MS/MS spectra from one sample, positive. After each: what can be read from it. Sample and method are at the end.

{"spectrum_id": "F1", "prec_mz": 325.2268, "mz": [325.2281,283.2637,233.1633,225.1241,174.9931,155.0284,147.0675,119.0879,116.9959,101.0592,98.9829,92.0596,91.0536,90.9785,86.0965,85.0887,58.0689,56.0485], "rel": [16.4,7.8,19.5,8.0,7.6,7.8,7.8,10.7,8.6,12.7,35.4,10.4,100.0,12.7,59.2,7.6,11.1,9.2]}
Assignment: Ion formula C21H29N2O+; adduct and structure open. This scan alone may not settle the call. Retention time: 823 s.
Peak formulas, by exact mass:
m/z 325.2281 precursor
m/z 233.1633 C14H21N2O+ (loss of C7H8)
m/z 91.0536 C7H7+
m/z 86.0965 C5H12N+
m/z 56.0485 C3H6N+

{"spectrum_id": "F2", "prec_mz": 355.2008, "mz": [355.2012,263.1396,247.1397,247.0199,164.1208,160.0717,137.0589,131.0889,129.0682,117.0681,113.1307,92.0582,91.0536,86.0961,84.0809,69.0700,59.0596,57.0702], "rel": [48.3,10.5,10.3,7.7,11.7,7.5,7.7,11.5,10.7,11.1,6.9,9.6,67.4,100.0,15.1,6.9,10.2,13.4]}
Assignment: Ion formula C21H27N2O3+; adduct and structure open. This scan alone may not settle the call. Retention time: 822 s.
Peak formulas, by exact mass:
m/z 355.2012 precursor
m/z 263.1396 C14H19N2O3+ (loss of C7H8)
m/z 137.0589 C8H9O2+
m/z 91.0536 C7H7+
m/z 86.0961 C5H12N+
m/z 84.0809 C5H10N+
m/z 69.0700 C5H9+
m/z 59.0596 C2H7N2+
m/z 57.0702 C4H9+

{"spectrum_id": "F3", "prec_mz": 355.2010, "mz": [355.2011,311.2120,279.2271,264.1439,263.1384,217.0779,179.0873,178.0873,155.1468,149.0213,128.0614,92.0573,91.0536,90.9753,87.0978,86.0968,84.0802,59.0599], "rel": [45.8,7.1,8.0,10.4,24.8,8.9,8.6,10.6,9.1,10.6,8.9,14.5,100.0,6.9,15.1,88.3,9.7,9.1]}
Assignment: Ion formula C21H27N2O3+; adduct and structure open. This scan alone may not settle the call. Retention time: 806 s.
Peak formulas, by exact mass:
m/z 355.2011 precursor
m/z 311.2120 C20H27N2O+ (loss of CO2)
m/z 263.1384 C14H19N2O3+ (loss of C7H8)
m/z 91.0536 C7H7+
m/z 86.0968 C5H12N+
m/z 84.0802 C5H10N+
m/z 59.0599 C2H7N2+

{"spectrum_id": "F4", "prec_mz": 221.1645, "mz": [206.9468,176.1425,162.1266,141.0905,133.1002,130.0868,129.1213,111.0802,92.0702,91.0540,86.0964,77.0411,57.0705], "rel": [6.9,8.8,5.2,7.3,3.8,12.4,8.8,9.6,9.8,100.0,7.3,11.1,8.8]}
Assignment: Ion C13H21N2O+, likely [M+H]+ of C13H20N2O; structure open. Retention time: 829 s.
Candidates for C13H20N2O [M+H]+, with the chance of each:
2-(benzylamino)-4-methylpentanamide, CC(C)CC(NCc1ccccc1)C(N)=O: 7%
CN(Cc1ccccc1)NC(=O)C(C)(C)C (in silico): 4%
not listed: 89%
Peak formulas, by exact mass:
m/z 176.1425 C12H18N+ (loss of CH3NO)
m/z 162.1266 C11H16N+ (loss of C2H5NO)
m/z 111.0802 C7H11O+
m/z 91.0540 C7H7+
m/z 86.0964 C5H12N+
m/z 57.0705 C4H9+

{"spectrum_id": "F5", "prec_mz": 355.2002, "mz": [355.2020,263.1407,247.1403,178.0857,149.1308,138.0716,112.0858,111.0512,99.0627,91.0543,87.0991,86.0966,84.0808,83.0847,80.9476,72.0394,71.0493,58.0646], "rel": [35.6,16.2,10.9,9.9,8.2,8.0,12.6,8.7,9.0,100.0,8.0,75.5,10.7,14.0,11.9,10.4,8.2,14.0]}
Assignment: Tentative composition C21H27N2O3+. Retention time: 825 s.
Peak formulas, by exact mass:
m/z 355.2020 precursor
m/z 178.0857 C10H12NO2+
m/z 91.0543 C7H7+
m/z 86.0966 C5H12N+
m/z 84.0808 C5H10N+
m/z 83.0847 C6H11+
m/z 71.0493 C4H7O+
m/z 58.0646 C3H8N+

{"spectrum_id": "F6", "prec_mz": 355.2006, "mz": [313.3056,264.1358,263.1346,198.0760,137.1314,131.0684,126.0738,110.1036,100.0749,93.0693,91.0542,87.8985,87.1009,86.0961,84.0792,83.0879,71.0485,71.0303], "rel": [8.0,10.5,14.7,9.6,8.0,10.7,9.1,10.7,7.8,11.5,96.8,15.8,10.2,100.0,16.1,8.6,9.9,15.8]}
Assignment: Ion formula C21H27N2O3+; adduct and structure open. This scan alone may not settle the call. Retention time: 816 s.
Peak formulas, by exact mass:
m/z 137.1314 C10H17+
m/z 100.0749 C5H10NO+
m/z 93.0693 C7H9+
m/z 91.0542 C7H7+
m/z 86.0961 C5H12N+
m/z 71.0485 C4H7O+

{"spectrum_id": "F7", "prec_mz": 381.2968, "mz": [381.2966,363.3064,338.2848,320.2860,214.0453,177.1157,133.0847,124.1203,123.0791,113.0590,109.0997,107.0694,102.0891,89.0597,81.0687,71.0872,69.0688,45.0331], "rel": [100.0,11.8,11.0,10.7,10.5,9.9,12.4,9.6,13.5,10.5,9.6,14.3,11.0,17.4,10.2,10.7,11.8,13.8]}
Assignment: Ion formula C21H42NaO4+; adduct and structure open. This ion alone may not settle the call. Retention time: 812 s.

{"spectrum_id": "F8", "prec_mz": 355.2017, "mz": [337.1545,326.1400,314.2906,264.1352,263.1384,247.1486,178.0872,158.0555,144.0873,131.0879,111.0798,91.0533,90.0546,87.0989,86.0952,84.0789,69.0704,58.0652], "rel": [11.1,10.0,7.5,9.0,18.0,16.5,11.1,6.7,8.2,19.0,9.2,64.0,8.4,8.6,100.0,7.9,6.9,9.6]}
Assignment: Ion formula C21H27N2O3+; adduct and structure open. This scan alone may not settle the call. Retention time: 814 s.

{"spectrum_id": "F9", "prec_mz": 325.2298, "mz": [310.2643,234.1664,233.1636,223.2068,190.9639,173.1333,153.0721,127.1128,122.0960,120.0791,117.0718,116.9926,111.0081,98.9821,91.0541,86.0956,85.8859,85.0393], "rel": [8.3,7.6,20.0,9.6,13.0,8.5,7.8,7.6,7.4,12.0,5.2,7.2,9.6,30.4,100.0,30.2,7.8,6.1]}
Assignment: Low-mass fragments fit 122.0960 C8H12N+, 111.0081 C5H3O3+, 91.0541 C7H7+, 86.0956 C5H12N+, 85.0393 C3H5N2O+. Possible markers: 91.0541 (benzyl or tropylium), 86.0956 (leucine or isoleucine immonium). Retention time: 820 s.

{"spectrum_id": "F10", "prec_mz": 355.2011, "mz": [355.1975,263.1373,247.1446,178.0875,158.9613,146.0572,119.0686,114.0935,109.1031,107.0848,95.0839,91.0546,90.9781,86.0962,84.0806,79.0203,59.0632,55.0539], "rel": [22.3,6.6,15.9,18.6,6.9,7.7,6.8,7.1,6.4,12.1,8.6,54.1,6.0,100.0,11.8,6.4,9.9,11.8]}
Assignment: Ion formula C21H27N2O3+; adduct and structure open. This scan alone may not settle the call. Retention time: 823 s.
Peak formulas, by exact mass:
m/z 355.1975 precursor
m/z 263.1373 C14H19N2O3+ (loss of C7H8)
m/z 247.1446 C14H19N2O2+
m/z 107.0848 C8H11+
m/z 91.0546 C7H7+
m/z 86.0962 C5H12N+
m/z 84.0806 C5H10N+
m/z 55.0539 C4H7+

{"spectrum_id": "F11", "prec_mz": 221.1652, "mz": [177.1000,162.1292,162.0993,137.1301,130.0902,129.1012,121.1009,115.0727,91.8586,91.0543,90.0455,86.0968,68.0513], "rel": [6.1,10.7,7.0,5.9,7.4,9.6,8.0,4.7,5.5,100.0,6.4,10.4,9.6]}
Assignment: Ion formula C13H21N2O+; adduct and structure open. This scan alone may not settle the call. Retention time: 830 s.
Peak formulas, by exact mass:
m/z 129.1012 C6H13N2O+ (loss of C7H8)
m/z 121.1009 C9H13+
m/z 91.0543 C7H7+
m/z 86.0968 C5H12N+

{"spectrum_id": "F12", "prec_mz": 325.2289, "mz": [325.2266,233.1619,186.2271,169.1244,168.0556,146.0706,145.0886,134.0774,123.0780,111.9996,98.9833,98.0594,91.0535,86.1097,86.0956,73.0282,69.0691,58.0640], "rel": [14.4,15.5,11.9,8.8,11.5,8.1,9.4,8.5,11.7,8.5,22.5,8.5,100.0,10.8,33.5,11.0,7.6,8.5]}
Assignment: Low-mass fragments fit 91.0535 C7H7+, 86.0956 C5H12N+, 73.0282 C3H5O2+, 69.0691 C5H9+. Possible markers: 91.0535 (benzyl or tropylium), 86.0956 (leucine or isoleucine immonium). Retention time: 812 s.

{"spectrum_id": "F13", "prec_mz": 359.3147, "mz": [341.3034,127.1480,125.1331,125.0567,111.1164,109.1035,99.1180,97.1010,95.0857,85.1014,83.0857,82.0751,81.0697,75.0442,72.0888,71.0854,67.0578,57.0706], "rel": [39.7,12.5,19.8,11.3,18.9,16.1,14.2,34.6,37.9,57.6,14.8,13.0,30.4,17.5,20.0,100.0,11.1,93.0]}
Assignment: Likely the lipid MG 18:0 (C21H42O4, [M+H]+). Retention time: 814 s.
Peak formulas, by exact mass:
m/z 341.3034 C21H41O3+ (loss of H2O)
m/z 127.1480 C9H19+
m/z 125.1331 C9H17+
m/z 111.1164 C8H15+
m/z 97.1010 C7H13+
m/z 95.0857 C7H11+
m/z 85.1014 C6H13+
m/z 83.0857 C6H11+
m/z 81.0697 C6H9+
m/z 75.0442 C3H7O2+
m/z 71.0854 C5H11+
m/z 57.0706 C4H9+

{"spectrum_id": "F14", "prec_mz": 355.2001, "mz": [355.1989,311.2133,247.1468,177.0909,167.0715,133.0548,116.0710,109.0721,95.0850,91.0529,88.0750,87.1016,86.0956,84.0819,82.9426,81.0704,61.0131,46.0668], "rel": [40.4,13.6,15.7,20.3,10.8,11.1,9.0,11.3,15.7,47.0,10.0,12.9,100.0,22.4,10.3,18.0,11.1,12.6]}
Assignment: Tentative composition C21H27N2O3+. Retention time: 815 s.
Peak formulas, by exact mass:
m/z 355.1989 precursor
m/z 247.1468 C19H19+
m/z 177.0909 C11H13O2+
m/z 116.0710 C5H10NO2+
m/z 95.0850 C7H11+
m/z 88.0750 C4H10NO+
m/z 86.0956 C5H12N+
m/z 81.0704 C6H9+

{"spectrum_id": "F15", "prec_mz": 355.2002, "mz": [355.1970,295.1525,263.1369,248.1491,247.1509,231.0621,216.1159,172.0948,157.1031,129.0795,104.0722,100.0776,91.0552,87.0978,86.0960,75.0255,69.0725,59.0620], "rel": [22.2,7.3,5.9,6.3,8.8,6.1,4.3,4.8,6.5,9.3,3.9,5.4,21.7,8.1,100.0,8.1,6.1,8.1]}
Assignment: Ion formula C21H27N2O3+; adduct and structure open. This scan alone may not settle the call. Retention time: 814 s.
Peak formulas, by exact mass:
m/z 355.1970 precursor
m/z 86.0960 C5H12N+

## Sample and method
Organism: Nepenthes x ventrata
Acquired on: Bruker Daltonics maXis series
Run details: extract: non-polar (MTBE); time: 0 h; method: diluted 1:10 injection, positive mode; material: pitcher tissue; treatment: untreated (no prey)
Title: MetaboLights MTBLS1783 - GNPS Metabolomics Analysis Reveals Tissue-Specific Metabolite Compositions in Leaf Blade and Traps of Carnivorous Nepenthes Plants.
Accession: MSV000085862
